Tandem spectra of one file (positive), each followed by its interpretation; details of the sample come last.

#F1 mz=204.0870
[60.0452,999] C2H6NO+ (loss of C6H8O4); [204.0864,161] C8H14NO5+ precursor; [85.0290,62] C4H5O2+ (loss of C4H9NO3); [126.0548,40]; [181.9507,36]; [145.0495,34]; [138.0548,31]; [84.0451,30]
Annotation: Tentative composition C8H14NO5+. Another ion of the same compound would help confirm this. Retention time: 5 s.

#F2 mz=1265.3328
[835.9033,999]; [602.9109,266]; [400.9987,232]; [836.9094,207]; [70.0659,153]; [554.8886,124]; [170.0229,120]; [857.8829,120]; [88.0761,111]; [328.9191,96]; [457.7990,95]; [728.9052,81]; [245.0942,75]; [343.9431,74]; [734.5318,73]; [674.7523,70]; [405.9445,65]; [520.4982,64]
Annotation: Low-mass fragments fit 88.0761 C4H10NO+, 70.0659 C4H8N+. Often a marker: 70.0659 (proline immonium); isomers are possible. Retention time: 284 s.

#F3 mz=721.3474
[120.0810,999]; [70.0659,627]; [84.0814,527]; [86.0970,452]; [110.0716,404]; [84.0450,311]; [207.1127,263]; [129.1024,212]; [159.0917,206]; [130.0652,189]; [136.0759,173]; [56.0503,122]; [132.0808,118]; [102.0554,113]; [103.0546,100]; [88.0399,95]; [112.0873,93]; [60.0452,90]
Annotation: Low-mass fragments fit 136.0759 C8H10NO+, 132.0808 C9H10N+, 130.0652 C9H8N+, 129.1024 C6H13N2O+, 120.0810 C8H10N+, 112.0873 C5H10N3+, 110.0716 C5H8N3+, 103.0546 C8H7+, 102.0554 C4H8NO2+, 88.0399 C3H6NO2+, 86.0970 C5H12N+, 84.0814 C5H10N+, 84.0450 C4H6NO+, 70.0659 C4H8N+. Often a marker: 136.0759 (tyrosine immonium), 130.0652 (indole methylene), 120.0810 (phenylalanine immonium); isomers are possible. Retention time: 335 s.

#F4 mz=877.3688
[877.3680,999] C43H51F2N8O10+ precursor; [683.3245,211]; [127.0355,198]; [701.3367,185]; [614.2921,151]; [546.2305,94]; [148.0755,91]; [203.0923,80] C9H15O5+; [344.1449,70]; [70.0407,65]; [120.0812,57] C8H10N+; [174.0910,54]; [370.1604,48]; [119.0729,46]; [278.1097,46]; [615.2612,45]; [56.0504,39] C3H6N+; [146.0600,38]
Annotation: [M+H]+ of C43H50F2N8O10; a weak lead is CCC(C(C)OC1OC(C(=O)O)C(O)C(O)C1O)n1ncn(-c2ccc(N3CCN(c4ccc(OCC5COC(Cn6cncn6)(c6ccc(F)cc6F)C5)cc4)CC3)cc2)c1=O or something close to it. Retention time: 405 s.
Ranked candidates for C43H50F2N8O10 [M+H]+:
  50% CCC(C(C)OC1OC(C(=O)O)C(O)C(O)C1O)n1ncn(-c2ccc(N3CCN(c4ccc(OCC5COC(Cn6cncn6)(c6ccc(F)cc6F)C5)cc4)CC3)cc2)c1=O
  7% CCC(C(C)O)n1ncn(-c2ccc(N3CCN(c4ccc(OCC5COC(Cn6c[n+](C7OC(C(=O)[O-])C(O)C(O)C7O)cn6)(c6ccc(F)cc6F)C5)cc4)CC3)cc2)c1=O
  43% none of these

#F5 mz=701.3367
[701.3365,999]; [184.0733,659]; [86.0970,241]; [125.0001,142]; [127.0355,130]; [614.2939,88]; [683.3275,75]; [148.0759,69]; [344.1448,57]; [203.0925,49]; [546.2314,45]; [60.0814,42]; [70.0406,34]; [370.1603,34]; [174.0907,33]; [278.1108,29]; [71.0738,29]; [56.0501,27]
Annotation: Neutral losses: H2O to 683.3275. Low-mass fragments fit 148.0759 C9H10NO+, 86.0970 C5H12N+, 70.0406 C2H4N3+, 60.0814 C3H10N+. Ranked ion formulas (unconfirmed): C39H46FN4O7+, score 0.28. Retention time: 467 s.

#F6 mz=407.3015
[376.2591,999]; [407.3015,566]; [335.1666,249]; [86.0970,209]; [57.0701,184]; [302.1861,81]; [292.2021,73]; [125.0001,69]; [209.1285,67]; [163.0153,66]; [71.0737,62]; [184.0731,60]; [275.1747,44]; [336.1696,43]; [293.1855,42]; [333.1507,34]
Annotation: Low-mass fragments fit 86.0970 C5H12N+, 57.0701 C4H9+. Retention time: 533 s.

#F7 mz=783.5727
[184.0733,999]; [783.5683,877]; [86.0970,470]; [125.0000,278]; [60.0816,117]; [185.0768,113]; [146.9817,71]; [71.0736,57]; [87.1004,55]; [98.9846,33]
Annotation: Tentative composition C42H82NNaO8P+. What was isolated is the M+1 isotope of that ion. Retention time: 537 s.

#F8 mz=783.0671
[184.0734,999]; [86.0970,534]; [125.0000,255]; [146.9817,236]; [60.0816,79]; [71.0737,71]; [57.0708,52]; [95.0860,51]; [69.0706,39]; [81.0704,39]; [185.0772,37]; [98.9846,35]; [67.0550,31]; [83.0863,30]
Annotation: Low-mass fragments fit 95.0860 C7H11+, 86.0970 C5H12N+. Retention time: 920 s.

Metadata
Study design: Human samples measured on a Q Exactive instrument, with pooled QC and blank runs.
Run type: pooled QC
Method: Q Exactive
Title: data grenoble-08-06-2020-blabla
Accession: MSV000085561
